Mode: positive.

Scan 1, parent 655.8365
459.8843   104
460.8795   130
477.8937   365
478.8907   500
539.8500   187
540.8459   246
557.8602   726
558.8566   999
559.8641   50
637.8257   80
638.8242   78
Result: Likely inorganic or metal-containing ion. Retention time: 2.0 min.

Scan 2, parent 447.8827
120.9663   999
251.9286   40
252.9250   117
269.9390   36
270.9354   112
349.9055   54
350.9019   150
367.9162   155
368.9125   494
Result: Likely inorganic or metal-containing ion. Retention time: 2.0 min.

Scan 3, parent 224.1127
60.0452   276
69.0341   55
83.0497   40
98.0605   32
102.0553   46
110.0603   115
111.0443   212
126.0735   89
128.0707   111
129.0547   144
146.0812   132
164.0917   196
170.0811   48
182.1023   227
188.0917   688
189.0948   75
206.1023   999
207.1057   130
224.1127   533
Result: C8H18NO6+; most likely C8H17NO6 as [M+H]+. No structure assigned. Retention time: 2.0 min.
Peak formulas, by exact mass: 60.0452: C2H6NO+ (loss of C6H12O5); 69.0341: C4H5O+ (loss of C4H13NO5); 102.0553: C4H8NO2+ (loss of C4H10O4); 110.0603: C6H8NO+ (loss of C2H10O5); 111.0443: C6H7O2+ (loss of C2H11NO4); 128.0707: C6H10NO2+ (loss of C2H8O4); 129.0547: C6H9O3+ (loss of C2H9NO3); 146.0812: C6H12NO3+ (loss of C2H6O3); 164.0917: C6H14NO4+ (loss of C2H4O2); 170.0811: C8H12NO3+ (loss of 3 H2O); 182.1023: C6H16NO5+ (loss of C2H2O); 188.0917: C8H14NO4+ (loss of 2 H2O); 206.1023: C8H16NO5+ (loss of H2O); 224.1127: precursor

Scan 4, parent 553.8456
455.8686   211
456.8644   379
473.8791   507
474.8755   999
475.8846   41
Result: Likely inorganic or metal-containing ion. Retention time: 2.0 min.

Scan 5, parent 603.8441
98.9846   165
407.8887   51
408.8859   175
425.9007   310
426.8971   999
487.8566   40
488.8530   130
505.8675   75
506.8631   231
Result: Likely inorganic or metal-containing ion. Retention time: 2.0 min.

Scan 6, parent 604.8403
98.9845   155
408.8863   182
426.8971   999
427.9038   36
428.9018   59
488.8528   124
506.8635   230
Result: Likely inorganic or metal-containing ion. Retention time: 2.0 min.

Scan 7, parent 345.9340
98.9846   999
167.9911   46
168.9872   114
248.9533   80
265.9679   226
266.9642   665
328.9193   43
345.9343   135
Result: Likely inorganic or metal-containing ion. Retention time: 2.0 min.

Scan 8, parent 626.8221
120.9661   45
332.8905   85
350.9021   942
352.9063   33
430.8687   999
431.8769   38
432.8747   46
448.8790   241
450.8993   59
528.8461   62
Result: Likely inorganic or metal-containing ion. Retention time: 1.9 min.

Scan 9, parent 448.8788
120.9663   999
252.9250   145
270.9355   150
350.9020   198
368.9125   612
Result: Likely inorganic or metal-containing ion. Retention time: 2.0 min.

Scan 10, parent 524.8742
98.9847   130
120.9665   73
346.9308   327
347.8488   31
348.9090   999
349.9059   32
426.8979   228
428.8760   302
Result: Likely inorganic or metal-containing ion. Retention time: 2.0 min.

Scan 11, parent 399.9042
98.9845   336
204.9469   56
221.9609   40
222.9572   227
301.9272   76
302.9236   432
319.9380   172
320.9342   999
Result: Likely inorganic or metal-containing ion. Retention time: 2.0 min.

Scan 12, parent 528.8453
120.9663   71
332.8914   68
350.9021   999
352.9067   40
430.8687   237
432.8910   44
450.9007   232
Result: Likely inorganic or metal-containing ion. Retention time: 1.9 min.

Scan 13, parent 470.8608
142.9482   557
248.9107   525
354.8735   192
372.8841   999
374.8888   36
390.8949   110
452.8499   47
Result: Likely inorganic or metal-containing ion. Retention time: 1.9 min.

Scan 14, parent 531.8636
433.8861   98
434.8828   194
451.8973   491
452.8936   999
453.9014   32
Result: Likely inorganic or metal-containing ion. Retention time: 2.0 min.

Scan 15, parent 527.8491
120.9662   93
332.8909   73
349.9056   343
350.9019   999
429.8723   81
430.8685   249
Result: Likely inorganic or metal-containing ion. Retention time: 2.0 min.

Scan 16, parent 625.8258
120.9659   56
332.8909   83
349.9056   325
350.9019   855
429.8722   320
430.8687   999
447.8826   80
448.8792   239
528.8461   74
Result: Likely inorganic or metal-containing ion. Retention time: 2.0 min.

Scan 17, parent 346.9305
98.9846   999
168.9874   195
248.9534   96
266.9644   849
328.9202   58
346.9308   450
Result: Likely inorganic or metal-containing ion. Retention time: 2.0 min.

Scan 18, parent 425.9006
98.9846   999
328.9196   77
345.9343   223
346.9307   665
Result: Likely inorganic or metal-containing ion. Retention time: 2.0 min.

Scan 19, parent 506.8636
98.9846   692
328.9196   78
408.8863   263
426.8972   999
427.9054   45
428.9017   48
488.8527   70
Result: Likely inorganic or metal-containing ion. Retention time: 2.0 min.

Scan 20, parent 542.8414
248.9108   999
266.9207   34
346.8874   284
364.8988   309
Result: Likely inorganic or metal-containing ion. Retention time: 1.9 min.

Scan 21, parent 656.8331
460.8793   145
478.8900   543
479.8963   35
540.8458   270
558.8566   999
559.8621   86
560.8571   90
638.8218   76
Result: Likely inorganic or metal-containing ion. Retention time: 2.0 min.

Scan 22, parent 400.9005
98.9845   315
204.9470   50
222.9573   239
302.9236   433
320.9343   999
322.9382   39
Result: Likely inorganic or metal-containing ion. Retention time: 1.9 min.

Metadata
Organism: Clostridium difficile
Acquired on: UHPLC dionex 3000- qExactive Focus
Preparation in this study: Peptidoglycan extracted from exponential cultures, digested with mutanolysin, reduced with sodium borohydride, analysed by UHPLC Dionex 3000 with Q Exactive Focus in 0.1% formic acid.
Study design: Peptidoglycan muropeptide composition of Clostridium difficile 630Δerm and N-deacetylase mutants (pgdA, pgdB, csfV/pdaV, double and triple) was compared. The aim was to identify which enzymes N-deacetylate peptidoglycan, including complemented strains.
Run details: time: 6 h exponential growth; material: peptidoglycan muropeptides from vegetative cells; genotype: csfV ΔpgdA ΔpgdB triple mutant; medium: sporulation medium; strain: 630Δerm
Project: 2020 LCMS CdifficilePGs deacetylation
